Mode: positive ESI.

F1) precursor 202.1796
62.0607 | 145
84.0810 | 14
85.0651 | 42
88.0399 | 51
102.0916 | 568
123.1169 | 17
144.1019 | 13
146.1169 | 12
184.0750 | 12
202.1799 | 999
[M+H]+ of C11H23NO2; a weak lead is 4-Hydroxy-1-(2-hydroxyethyl)-2,2,6,6-tetramethylpiperidine, CC1(C)CC(O)CC(C)(C)N1CCO or something close to it. Likely class: Piperidines. (p = 0.53). RT 203 s.
Peak formulas, by exact mass: 62.0607 C2H8NO+; 85.0651 C5H9O+; 88.0399 C3H6NO2+; 102.0916 C5H12NO+; 202.1799 C11H24NO2+ precursor
Candidates for C11H23NO2 [M+H]+, with the chance of each: 4-Hydroxy-1-(2-hydroxyethyl)-2,2,6,6-tetramethylpiperidine, CC1(C)CC(O)CC(C)(C)N1CCO (39%); 1-(2-hydroxyethyl)-2,2,5,6-tetramethylpiperidin-4-ol, CC1C(O)CC(C)(C)N(CCO)C1C (4%); 1-(2-hydroxyethyl)-2,2,5,5-tetramethylpiperidin-4-ol, CC1(C)CN(CCO)C(C)(C)CC1O (4%); something else (53%)

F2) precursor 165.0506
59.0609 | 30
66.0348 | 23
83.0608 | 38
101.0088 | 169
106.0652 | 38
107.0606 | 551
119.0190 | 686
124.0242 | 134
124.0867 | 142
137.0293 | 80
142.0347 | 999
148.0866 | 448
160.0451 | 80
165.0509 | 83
Probably not a sample metabolite as such: magnesium adduct ion, MgC6H9N2O2+. (p = 0.51). RT 207 s.

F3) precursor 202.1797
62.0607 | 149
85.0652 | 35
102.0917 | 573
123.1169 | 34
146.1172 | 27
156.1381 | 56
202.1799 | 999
[M+H]+ of C11H23NO2; a weak lead is 4-Hydroxy-1-(2-hydroxyethyl)-2,2,6,6-tetramethylpiperidine, CC1(C)CC(O)CC(C)(C)N1CCO or something close to it. Likely class: Piperidines. (p = 0.53). RT 152 s.
Peak formulas, by exact mass: 62.0607 C2H8NO+; 85.0652 C5H9O+; 102.0917 C5H12NO+; 123.1169 C9H15+ loss of C2H9NO2; 146.1172 C7H16NO2+ loss of C4H8; 156.1381 C9H18NO+ loss of C2H6O; 202.1799 C11H24NO2+ precursor
Candidates for C11H23NO2 [M+H]+, with the chance of each: 4-Hydroxy-1-(2-hydroxyethyl)-2,2,6,6-tetramethylpiperidine, CC1(C)CC(O)CC(C)(C)N1CCO (39%); 1-(2-hydroxyethyl)-2,2,5,6-tetramethylpiperidin-4-ol, CC1C(O)CC(C)(C)N(CCO)C1C (4%); 1-(2-hydroxyethyl)-2,2,5,5-tetramethylpiperidin-4-ol, CC1(C)CN(CCO)C(C)(C)CC1O (4%); something else (53%)

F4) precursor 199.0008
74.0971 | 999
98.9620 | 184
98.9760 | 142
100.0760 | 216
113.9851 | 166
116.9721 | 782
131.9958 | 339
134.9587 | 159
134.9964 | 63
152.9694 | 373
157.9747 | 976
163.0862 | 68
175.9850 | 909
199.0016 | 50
Likely inorganic or metal-containing ion. (p = 0.80). RT 149 s.

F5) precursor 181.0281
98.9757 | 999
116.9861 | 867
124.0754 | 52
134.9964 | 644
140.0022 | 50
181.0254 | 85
Probably not a sample metabolite as such: calcium adduct ion, CaC9H10Na+. (p = 0.95). RT 149 s.

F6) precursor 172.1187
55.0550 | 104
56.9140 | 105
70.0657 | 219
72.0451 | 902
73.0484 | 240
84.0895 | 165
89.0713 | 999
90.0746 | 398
By mass alone: 89.0713 C3H9N2O+. RT 181 s.

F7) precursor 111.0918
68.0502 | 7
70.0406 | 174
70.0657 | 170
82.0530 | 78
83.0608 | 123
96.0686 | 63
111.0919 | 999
Tentative composition C6H11N2+. (p = 0.80). RT 142 s.
Peak formulas, by exact mass: 68.0502 C4H6N+ loss of C2H5N; 70.0657 C4H8N+ loss of C2H3N; 83.0608 C4H7N2+ loss of C2H4; 111.0919 C6H11N2+ precursor

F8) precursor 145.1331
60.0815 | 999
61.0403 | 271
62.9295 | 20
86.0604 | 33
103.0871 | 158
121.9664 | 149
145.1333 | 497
[M+H]+ of C7H16N2O; a weak lead is 1,3-Dipropan-2-ylurea, CC(C)NC(=O)NC(C)C or something close to it. Likely class: Organic carbonic acids and derivatives. (p = 0.63). RT 193 s.
Peak formulas, by exact mass: 60.0815 C3H10N+ loss of C4H7NO; 103.0871 C4H11N2O+ loss of C3H6; 145.1333 C7H17N2O+ precursor
Candidates for C7H16N2O [M+H]+, with the chance of each: 1,3-Dipropan-2-ylurea, CC(C)NC(=O)NC(C)C (40%); something else (60%)

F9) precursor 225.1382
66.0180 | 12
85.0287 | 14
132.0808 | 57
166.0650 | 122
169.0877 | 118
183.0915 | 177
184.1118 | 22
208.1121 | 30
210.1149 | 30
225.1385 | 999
Likely formula C15H16N2 ([M+H]+, ion C15H17N2+). (p = 0.89). RT 213 s.
Peak formulas, by exact mass: 132.0808 C9H10N+ loss of C6H7N; 166.0650 C12H8N+ loss of C3H9N; 183.0915 C12H11N2+ loss of C3H6; 184.1118 C13H14N+ loss of C2H3N; 208.1121 C15H14N+ loss of NH3; 210.1149 C14H14N2+•; 225.1385 C15H17N2+ precursor

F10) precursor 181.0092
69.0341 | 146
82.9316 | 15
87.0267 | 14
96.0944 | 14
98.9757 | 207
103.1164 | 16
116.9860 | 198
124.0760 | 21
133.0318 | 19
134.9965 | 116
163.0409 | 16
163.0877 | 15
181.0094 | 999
Unassigned. RT 200 s.

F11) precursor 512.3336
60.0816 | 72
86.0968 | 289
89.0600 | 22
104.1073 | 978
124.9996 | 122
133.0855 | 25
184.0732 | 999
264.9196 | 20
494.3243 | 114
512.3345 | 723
Tentatively the lipid LPC 16:0;O (C24H50NO8P, [M+H]+). (p = 0.99). RT 166 s.
Peak formulas, by exact mass: 60.0816 C3H10N+; 86.0968 C5H12N+; 104.1073 C5H14NO+; 124.9996 C2H6O4P+; 184.0732 C5H15NO4P+; 494.3243 C24H49NO7P+ loss of H2O; 512.3345 C24H51NO8P+ precursor

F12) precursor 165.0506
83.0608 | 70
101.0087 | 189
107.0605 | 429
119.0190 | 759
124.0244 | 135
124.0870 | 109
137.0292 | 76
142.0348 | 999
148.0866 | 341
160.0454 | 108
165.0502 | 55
Probably not a sample metabolite as such: magnesium adduct ion, MgC6H9N2O2+. (p = 0.51). RT 152 s.

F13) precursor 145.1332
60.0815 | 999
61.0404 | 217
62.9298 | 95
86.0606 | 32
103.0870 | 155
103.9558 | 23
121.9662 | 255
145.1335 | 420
[M+H]+ of C7H16N2O; a weak lead is 1,3-Dipropan-2-ylurea, CC(C)NC(=O)NC(C)C or something close to it. Likely class: Organic carbonic acids and derivatives. (p = 0.63). RT 142 s.
Peak formulas, by exact mass: 60.0815 C3H10N+ loss of C4H7NO; 103.0870 C4H11N2O+ loss of C3H6; 145.1335 C7H17N2O+ precursor
Candidates for C7H16N2O [M+H]+, with the chance of each: 1,3-Dipropan-2-ylurea, CC(C)NC(=O)NC(C)C (40%); something else (60%)

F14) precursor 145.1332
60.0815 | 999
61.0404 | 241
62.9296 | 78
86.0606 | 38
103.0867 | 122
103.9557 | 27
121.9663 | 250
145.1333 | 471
[M+H]+ of C7H16N2O; a weak lead is 1,3-Dipropan-2-ylurea, CC(C)NC(=O)NC(C)C or something close to it. Likely class: Organic carbonic acids and derivatives. (p = 0.63). RT 155 s.
Peak formulas, by exact mass: 60.0815 C3H10N+ loss of C4H7NO; 103.0867 C4H11N2O+ loss of C3H6; 145.1333 C7H17N2O+ precursor
Candidates for C7H16N2O [M+H]+, with the chance of each: 1,3-Dipropan-2-ylurea, CC(C)NC(=O)NC(C)C (40%); something else (60%)

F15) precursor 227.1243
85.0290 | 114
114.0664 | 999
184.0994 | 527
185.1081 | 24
The ion at 114.0664 would be the monomer if this is a proton-bound dimer. By mass alone: 114.0664 C4H8N3O+. RT 166 s.

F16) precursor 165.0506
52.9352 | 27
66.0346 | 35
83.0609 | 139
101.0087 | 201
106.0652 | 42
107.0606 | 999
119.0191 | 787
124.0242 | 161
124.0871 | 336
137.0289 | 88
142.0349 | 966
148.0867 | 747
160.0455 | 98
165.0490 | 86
Probably not a sample metabolite as such: magnesium adduct ion, MgC6H9N2O2+. (p = 0.51). RT 126 s.

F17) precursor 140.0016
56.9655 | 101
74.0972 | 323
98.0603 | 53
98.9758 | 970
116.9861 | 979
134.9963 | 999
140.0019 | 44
Likely inorganic or metal-containing ion. (p = 0.80). RT 148 s.

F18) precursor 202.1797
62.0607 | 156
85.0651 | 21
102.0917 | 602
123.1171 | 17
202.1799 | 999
[M+H]+ of C11H23NO2; a weak lead is 4-Hydroxy-1-(2-hydroxyethyl)-2,2,6,6-tetramethylpiperidine, CC1(C)CC(O)CC(C)(C)N1CCO or something close to it. (p = 0.53). RT 178 s.
Peak formulas, by exact mass: 62.0607 C2H8NO+; 102.0917 C5H12NO+; 202.1799 C11H24NO2+ precursor
Candidates for C11H23NO2 [M+H]+, with the chance of each: 4-Hydroxy-1-(2-hydroxyethyl)-2,2,6,6-tetramethylpiperidine, CC1(C)CC(O)CC(C)(C)N1CCO (39%); 1-(2-hydroxyethyl)-2,2,5,6-tetramethylpiperidin-4-ol, CC1C(O)CC(C)(C)N(CCO)C1C (4%); 1-(2-hydroxyethyl)-2,2,5,5-tetramethylpiperidin-4-ol, CC1(C)CN(CCO)C(C)(C)CC1O (4%); something else (53%)

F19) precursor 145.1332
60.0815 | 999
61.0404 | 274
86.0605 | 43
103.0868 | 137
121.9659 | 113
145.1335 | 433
[M+H]+ of C7H16N2O; a weak lead is 1,3-Dipropan-2-ylurea, CC(C)NC(=O)NC(C)C or something close to it. (p = 0.63). RT 180 s.
Peak formulas, by exact mass: 60.0815 C3H10N+ loss of C4H7NO; 86.0605 C4H8NO+ loss of C3H9N; 103.0868 C4H11N2O+ loss of C3H6; 145.1335 C7H17N2O+ precursor
Candidates for C7H16N2O [M+H]+, with the chance of each: 1,3-Dipropan-2-ylurea, CC(C)NC(=O)NC(C)C (40%); something else (60%)

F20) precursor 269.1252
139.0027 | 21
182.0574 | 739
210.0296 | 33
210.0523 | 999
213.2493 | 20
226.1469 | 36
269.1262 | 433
Tentative composition C14H18N2NaO2+. A better scan would help confirm this. (p = 0.75). RT 200 s.
Peak formulas, by exact mass: 182.0574 C10H9NNaO+ loss of C4H9NO; 210.0523 C11H9NNaO2+ loss of C3H9N; 269.1262 C14H18N2NaO2+ precursor
Candidates for C14H18N2O2 [M+Na]+, with the chance of each: Quinterenol, CC(C)NCC(O)c1ccc(O)c2ncccc12 (23%); something else (77%)

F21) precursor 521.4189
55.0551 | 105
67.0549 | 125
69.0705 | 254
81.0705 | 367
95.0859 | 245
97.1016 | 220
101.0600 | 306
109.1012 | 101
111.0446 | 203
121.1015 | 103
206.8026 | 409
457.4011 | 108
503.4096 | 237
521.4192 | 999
Losses from the precursor: H2O to 503.4096. By mass alone: 121.1015 C9H13+, 111.0446 C6H7O2+, 109.1012 C8H13+, 101.0600 C5H9O2+, 97.1016 C7H13+, 95.0859 C7H11+, 81.0705 C6H9+, 69.0705 C5H9+, 67.0549 C5H7+. RT 136 s.

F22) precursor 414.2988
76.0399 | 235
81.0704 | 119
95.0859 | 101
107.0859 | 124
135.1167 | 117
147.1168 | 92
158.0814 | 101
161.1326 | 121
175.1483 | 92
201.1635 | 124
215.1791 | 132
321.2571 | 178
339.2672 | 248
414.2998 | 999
Composition C26H40NO3+; not identified further. Likely class: Steroids and steroid derivatives. (p = 1.00). RT 194 s.
Peak formulas, by exact mass: 76.0399 C2H6NO2+; 81.0704 C6H9+; 95.0859 C7H11+; 107.0859 C8H11+; 135.1167 C10H15+; 147.1168 C11H15+; 158.0814 C7H12NO3+; 161.1326 C12H17+; 175.1483 C13H19+; 201.1635 C15H21+; 215.1791 C16H23+; 321.2571 C24H33+ loss of C2H7NO3; 414.2998 C26H40NO3+ precursor

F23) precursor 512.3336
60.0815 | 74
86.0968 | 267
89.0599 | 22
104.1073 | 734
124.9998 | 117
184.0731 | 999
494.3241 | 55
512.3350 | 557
Tentatively the lipid LPC 16:0;O (C24H50NO8P, [M+H]+). (p = 0.99). RT 136 s.
Peak formulas, by exact mass: 60.0815 C3H10N+; 86.0968 C5H12N+; 104.1073 C5H14NO+; 124.9998 C2H6O4P+; 184.0731 C5H15NO4P+; 494.3241 C24H49NO7P+ loss of H2O; 512.3350 C24H51NO8P+ precursor

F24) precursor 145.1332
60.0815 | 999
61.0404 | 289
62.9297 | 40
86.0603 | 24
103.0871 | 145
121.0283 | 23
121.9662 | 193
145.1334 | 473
[M+H]+ of C7H16N2O; a weak lead is 1,3-Dipropan-2-ylurea, CC(C)NC(=O)NC(C)C or something close to it. (p = 0.63). RT 128 s.
Peak formulas, by exact mass: 60.0815 C3H10N+ loss of C4H7NO; 103.0871 C4H11N2O+ loss of C3H6; 145.1334 C7H17N2O+ precursor
Candidates for C7H16N2O [M+H]+, with the chance of each: 1,3-Dipropan-2-ylurea, CC(C)NC(=O)NC(C)C (40%); something else (60%)

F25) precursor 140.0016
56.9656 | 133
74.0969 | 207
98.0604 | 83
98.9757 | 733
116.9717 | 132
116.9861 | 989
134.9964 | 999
Likely inorganic or metal-containing ion. (p = 0.80). RT 162 s.

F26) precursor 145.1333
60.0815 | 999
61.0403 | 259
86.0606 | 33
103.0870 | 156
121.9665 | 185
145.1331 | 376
[M+H]+ of C7H16N2O; a weak lead is 1,3-Dipropan-2-ylurea, CC(C)NC(=O)NC(C)C or something close to it. (p = 0.63). RT 218 s.
Peak formulas, by exact mass: 60.0815 C3H10N+ loss of C4H7NO; 103.0870 C4H11N2O+ loss of C3H6; 145.1331 C7H17N2O+ precursor
Candidates for C7H16N2O [M+H]+, with the chance of each: 1,3-Dipropan-2-ylurea, CC(C)NC(=O)NC(C)C (40%); something else (60%)

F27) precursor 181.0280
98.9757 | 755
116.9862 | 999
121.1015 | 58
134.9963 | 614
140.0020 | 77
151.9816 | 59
Likely inorganic or metal-containing ion. (p = 0.80). RT 177 s.

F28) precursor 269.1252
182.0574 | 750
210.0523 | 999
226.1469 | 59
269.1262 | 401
[M+Na]+ of C14H18N2O2; best candidate, uncertain: Hypaphorine, C[N+](C)(C)C(Cc1c[nH]c2ccccc12)C(=O)O. A better scan would help confirm this. (p = 0.69). RT 172 s.
Peak formulas, by exact mass: 182.0574 C10H9NNaO+ loss of C4H9NO; 210.0523 C11H9NNaO2+ loss of C3H9N; 269.1262 C14H18N2NaO2+ precursor
Candidates, with the chance of each: Hypaphorine, C[N+](C)(C)C(Cc1c[nH]c2ccccc12)C(=O)O as [M+Na]+ (69%); 3-(1H-indol-3-yl)-2-(propylamino)propanoic acid, CCCNC(Cc1c[nH]c2ccccc12)C(=O)O as [M+Na]+ (5%); something else (26%)

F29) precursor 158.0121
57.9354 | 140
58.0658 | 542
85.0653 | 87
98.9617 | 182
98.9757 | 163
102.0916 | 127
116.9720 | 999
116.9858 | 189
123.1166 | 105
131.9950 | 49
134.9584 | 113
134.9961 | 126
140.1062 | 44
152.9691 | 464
Likely inorganic or metal-containing ion. (p = 0.80). RT 139 s.

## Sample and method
Organism or sample type: Homo sapiens
Acquired on: Q-Exactive HF
Time: after training
Treatment: after mindfulness training
Data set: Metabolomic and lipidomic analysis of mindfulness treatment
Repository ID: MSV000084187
